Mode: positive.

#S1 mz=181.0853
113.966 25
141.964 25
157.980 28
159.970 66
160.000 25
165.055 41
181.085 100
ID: Ion formula probably C10H13O3+. RT 1.7 min.

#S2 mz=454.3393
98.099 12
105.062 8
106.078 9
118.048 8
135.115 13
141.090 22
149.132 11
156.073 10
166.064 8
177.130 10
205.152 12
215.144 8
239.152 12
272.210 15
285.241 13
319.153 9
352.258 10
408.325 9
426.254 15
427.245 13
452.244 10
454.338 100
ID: Fragments with one fitting formula: 149.132 C11H17+, 118.048 C4H8NO3+. No formula scored well. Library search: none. RT 5.4 min.

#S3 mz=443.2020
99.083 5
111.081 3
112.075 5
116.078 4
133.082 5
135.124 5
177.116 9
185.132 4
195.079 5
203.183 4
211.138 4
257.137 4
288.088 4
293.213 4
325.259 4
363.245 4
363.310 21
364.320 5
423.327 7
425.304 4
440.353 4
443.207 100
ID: Losses from the precursor: SO3 to 363.245. No formula scored well. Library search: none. RT 5.9 min.

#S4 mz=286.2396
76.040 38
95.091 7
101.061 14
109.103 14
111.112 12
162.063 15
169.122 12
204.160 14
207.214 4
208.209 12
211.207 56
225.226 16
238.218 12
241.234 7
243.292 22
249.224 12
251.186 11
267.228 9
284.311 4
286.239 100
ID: Composition C16H32NO3+; not identified further. This scan alone may not settle the call. RT 6.1 min.

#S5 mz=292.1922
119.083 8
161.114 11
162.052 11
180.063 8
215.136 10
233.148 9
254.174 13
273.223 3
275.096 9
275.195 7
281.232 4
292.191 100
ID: Ion formula probably C17H26NO3+. This scan alone may not settle the call. RT 6.3 min.

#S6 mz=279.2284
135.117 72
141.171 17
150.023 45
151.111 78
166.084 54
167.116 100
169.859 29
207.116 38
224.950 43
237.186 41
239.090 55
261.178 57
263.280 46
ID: Ion formula probably C16H32NaO2+. This ion alone may not settle the call. RT 8.3 min.

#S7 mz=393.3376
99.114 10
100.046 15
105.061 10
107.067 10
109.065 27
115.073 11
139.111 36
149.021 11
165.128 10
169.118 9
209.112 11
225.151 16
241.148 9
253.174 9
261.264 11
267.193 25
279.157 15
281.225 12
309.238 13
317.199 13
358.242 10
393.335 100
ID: Fragments with one fitting formula: 165.128 C11H17O+. Candidate ion formulas, none certain: C25H45O3+ (score 0.33, explains 26%). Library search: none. RT 8.8 min.

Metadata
Source: Homo sapiens
Mass spectrometer: maXis
Preparation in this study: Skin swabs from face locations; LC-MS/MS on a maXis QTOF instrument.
Material: facial skin swab
Treatment: Colgate facial cleanser
Time: day 14, 24 hours after use
Data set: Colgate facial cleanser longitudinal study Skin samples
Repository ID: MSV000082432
